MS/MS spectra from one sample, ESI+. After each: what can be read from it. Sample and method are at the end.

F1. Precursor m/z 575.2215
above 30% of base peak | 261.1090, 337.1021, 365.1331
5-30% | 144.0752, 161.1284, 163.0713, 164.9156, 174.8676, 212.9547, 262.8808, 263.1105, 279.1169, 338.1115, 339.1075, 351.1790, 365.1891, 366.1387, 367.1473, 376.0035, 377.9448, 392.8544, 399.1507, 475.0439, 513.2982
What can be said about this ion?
Likely formula C31H36O9 ([M+Na]+, ion C31H36NaO9+). Confidence 0.76. Observed at 461 s.
Annotated peaks: 261.1090 C13H18NaO4+; 279.1169 C22H15+; 338.1115 C18H19NaO5+•; 351.1790 C19H27O6+; 365.1331 C20H22NaO5+; 365.1891 C27H25O+

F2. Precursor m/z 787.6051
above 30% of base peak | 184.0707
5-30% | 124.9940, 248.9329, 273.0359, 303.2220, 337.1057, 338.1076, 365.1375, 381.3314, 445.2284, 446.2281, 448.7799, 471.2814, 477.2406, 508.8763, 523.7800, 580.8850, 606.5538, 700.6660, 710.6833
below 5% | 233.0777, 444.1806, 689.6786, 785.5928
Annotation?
Best ion formula, uncertain: C44H85NO8P+. The selected precursor is its M+1 isotope peak. Observed at 472 s.

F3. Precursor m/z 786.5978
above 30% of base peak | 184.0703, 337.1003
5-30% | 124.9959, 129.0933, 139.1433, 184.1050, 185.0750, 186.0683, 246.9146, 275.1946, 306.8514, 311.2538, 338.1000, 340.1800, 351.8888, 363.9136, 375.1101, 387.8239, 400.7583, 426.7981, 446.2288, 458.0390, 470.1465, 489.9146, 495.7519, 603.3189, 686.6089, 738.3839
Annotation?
Ion formula C44H85NO8P+; adduct and structure open. Observed at 474 s.

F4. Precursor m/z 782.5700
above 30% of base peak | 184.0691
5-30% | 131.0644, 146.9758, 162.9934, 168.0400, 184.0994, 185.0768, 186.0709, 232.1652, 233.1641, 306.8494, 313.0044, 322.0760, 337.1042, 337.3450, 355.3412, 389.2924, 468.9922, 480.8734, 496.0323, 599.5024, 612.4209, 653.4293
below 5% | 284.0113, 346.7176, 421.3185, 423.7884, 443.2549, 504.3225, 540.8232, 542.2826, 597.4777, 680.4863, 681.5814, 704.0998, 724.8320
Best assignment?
Best ion formula, uncertain: C44H81NO8P+. Observed at 489 s.

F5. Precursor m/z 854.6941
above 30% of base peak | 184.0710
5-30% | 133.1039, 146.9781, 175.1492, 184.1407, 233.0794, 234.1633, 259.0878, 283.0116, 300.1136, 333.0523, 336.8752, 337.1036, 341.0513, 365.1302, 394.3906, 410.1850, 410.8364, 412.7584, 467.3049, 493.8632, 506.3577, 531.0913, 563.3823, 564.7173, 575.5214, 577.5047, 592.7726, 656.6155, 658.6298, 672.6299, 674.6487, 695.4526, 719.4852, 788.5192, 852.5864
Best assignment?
Best ion formula, uncertain: C50H97NO7P+. This scan alone may not settle the call. Observed at 545 s.

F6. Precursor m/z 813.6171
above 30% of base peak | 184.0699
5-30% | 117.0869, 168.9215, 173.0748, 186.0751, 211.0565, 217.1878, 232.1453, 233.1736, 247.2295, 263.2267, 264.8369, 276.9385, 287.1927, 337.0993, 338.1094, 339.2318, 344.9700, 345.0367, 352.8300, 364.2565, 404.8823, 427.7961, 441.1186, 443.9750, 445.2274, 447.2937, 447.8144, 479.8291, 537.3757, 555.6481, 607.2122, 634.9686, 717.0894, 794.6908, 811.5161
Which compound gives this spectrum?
Best ion formula, uncertain: C46H87NO8P+. The selected precursor is its M+1 isotope peak. Observed at 553 s.

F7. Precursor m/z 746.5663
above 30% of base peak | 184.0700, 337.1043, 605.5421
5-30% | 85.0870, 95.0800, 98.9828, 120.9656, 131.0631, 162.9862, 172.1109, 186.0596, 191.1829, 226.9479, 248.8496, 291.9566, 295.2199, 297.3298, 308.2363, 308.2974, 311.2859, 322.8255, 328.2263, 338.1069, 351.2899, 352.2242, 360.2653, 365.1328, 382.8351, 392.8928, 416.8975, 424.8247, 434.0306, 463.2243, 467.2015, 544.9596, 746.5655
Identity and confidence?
Best ion formula, uncertain: C41H81NO8P+. Observed at 560 s.

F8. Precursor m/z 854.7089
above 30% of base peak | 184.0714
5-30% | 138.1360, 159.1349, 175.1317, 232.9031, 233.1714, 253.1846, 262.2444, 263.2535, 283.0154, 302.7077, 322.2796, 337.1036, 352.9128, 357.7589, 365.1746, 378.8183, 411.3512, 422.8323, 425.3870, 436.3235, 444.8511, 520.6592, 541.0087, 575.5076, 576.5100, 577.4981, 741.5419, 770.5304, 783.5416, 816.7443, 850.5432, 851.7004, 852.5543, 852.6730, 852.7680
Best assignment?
Best ion formula, uncertain: C49H97N3O6P+. This ion alone may not settle the call. Confidence 0.54. Observed at 562 s.
Annotated peaks: 175.1317 C9H19O3+; 184.0714 C7H10N3O3+; 425.3870 C29H49N2+

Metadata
Acquired on: maXis
Study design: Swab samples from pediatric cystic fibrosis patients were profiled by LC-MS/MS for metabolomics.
Run type: blank
Method: maXis LC-MS/MS
Title: Pediatric CF samples
